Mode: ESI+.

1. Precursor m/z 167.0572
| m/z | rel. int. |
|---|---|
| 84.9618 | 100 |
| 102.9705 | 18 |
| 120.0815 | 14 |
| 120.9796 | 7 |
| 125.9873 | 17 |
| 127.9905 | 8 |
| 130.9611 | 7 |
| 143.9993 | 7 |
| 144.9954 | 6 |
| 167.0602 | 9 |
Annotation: Ion C6H7N4O2+, likely [M+H]+ of C6H6N4O2; structure open. Some main peaks are unassigned, so the spectrum may be mixed. Retention time: 0.8 min.

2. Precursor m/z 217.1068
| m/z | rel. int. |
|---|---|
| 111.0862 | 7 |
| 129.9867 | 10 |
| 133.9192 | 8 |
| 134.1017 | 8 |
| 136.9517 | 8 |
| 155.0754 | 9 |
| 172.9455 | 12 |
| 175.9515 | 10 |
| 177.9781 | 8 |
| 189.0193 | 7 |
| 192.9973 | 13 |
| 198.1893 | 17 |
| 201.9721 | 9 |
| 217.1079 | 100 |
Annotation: Ion formula probably C10H17O5+. Another ion of the same compound would help confirm this. Retention time: 1.9 min.

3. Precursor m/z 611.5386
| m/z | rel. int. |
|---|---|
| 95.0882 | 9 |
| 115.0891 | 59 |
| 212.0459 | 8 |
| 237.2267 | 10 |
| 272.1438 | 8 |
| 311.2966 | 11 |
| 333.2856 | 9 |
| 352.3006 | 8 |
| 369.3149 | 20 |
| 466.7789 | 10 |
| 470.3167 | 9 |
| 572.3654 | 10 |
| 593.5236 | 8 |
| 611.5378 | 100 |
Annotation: No formula scored well. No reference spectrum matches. Retention time: 7.2 min.

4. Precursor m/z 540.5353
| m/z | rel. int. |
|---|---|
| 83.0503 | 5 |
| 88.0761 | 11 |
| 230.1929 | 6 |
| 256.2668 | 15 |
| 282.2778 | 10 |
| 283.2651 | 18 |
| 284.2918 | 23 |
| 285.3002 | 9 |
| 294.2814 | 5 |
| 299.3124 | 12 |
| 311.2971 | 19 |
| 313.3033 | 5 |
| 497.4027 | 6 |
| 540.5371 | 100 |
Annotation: Ion formula probably C34H70NO3+. This scan alone may not settle the call. Retention time: 7.8 min.

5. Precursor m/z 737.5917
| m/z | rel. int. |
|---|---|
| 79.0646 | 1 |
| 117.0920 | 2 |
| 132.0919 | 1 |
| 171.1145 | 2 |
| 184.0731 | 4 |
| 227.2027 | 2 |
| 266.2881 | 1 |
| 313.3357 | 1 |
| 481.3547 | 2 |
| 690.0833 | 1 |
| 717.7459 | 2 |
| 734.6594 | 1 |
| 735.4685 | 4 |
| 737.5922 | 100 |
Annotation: No formula scored well. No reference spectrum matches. Retention time: 7.9 min.

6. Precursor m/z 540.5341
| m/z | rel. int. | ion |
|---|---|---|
| 88.0775 | 17 |  |
| 95.0845 | 5 | C7H11+ |
| 102.0920 | 8 | C5H12NO+ |
| 131.0872 | 5 |  |
| 256.2647 | 37 | C16H34NO+ |
| 281.2903 | 13 |  |
| 282.2784 | 30 | C18H36NO+ |
| 283.2631 | 35 | C18H35O2+ |
| 284.2929 | 16 | C18H38NO+ |
| 299.3026 | 11 |  |
| 302.3025 | 7 |  |
| 311.2942 | 63 | C20H39O2+ |
| 537.5400 | 15 |  |
| 540.5356 | 100 | C34H70NO3+ precursor |
Annotation: Ion formula probably C34H70NO3+. Retention time: 8.5 min.

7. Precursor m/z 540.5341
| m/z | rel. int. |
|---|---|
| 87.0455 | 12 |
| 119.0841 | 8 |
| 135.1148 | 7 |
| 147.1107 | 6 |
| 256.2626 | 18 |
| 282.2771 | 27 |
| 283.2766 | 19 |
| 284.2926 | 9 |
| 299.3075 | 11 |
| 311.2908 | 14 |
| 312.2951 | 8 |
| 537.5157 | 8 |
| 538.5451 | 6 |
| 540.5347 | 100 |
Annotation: Ion formula probably C34H70NO3+. This scan alone may not settle the call. Retention time: 9.1 min.

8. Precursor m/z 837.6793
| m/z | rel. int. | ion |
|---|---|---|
| 283.2605 | 1 |  |
| 284.2691 | 1 |  |
| 311.2962 | 5 | C20H39O2+ |
| 312.3000 | 4 |  |
| 553.4086 | 2 | C30H58NaO7+ |
| 833.7336 | 1 |  |
| 837.6794 | 100 | C48H94NaO9+ precursor |
Annotation: Ion formula probably C48H94NaO9+. Retention time: 9.4 min.
Candidates for C48H94O9 [M+Na]+, with the chance of each: 47% CCCCCCCCCCCCCCCCCC(=O)OCCOCCOCCOCCOCCOCCOC(=O)CCCCCCCCCCCCCCCCC; 53% other

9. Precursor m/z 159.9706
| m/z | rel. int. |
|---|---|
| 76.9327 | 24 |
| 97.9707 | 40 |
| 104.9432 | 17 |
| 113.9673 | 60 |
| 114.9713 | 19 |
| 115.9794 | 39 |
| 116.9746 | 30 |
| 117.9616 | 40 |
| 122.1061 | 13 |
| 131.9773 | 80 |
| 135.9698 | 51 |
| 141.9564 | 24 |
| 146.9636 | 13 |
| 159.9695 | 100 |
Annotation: Ion formula probably C4H2NO4S+. This scan alone may not settle the call. Retention time: 10.3 min.

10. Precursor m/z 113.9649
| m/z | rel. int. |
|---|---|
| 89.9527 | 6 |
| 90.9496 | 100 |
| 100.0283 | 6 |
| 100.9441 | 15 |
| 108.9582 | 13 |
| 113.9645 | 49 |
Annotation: Probably not a sample metabolite as such: iron adduct ion, FeC2H4NO+. Retention time: 10.9 min.

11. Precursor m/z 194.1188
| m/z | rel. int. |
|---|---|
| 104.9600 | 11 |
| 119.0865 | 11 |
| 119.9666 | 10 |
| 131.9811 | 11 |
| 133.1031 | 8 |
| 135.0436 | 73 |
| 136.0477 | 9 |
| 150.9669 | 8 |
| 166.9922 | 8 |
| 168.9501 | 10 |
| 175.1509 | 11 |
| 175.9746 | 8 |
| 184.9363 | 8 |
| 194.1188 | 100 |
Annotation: Composition C11H16NO2+; not identified further. This scan alone may not settle the call. Retention time: 11.1 min.

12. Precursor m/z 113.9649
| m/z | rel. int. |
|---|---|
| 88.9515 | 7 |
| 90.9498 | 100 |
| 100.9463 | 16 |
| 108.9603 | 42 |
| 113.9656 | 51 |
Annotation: Probably not a sample metabolite as such: iron adduct ion, FeC2H4NO+. Retention time: 11.4 min.

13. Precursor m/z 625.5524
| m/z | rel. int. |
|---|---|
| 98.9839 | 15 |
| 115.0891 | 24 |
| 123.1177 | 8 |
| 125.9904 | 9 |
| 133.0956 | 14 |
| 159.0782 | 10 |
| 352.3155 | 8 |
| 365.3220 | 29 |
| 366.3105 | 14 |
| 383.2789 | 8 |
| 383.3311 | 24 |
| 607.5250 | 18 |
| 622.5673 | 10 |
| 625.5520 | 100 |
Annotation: Ion formula probably C37H73N2O5+. Retention time: 12.0 min.

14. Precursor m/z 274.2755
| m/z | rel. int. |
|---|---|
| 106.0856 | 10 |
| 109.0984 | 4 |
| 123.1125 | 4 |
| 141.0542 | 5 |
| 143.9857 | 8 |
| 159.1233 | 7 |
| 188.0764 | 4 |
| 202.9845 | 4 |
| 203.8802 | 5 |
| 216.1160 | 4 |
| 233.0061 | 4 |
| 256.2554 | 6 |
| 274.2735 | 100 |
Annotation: Ion formula probably C16H36NO2+. This scan alone may not settle the call. Retention time: 12.1 min.

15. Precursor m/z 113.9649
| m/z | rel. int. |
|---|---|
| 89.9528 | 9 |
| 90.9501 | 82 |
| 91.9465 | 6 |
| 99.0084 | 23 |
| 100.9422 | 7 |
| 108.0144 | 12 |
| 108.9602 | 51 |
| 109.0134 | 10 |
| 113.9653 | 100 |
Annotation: Probably not a sample metabolite as such: iron adduct ion, FeC2H4NO+. Retention time: 12.9 min.

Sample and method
Acquired on: maXis
Sample metadata: method: RP C18 LC-MS/MS positive, maXis qTOF; run type: blank
Project: AMG 500 antibiotics 09222016
Tags: Fecal, American Gut, antibiotic
Accession: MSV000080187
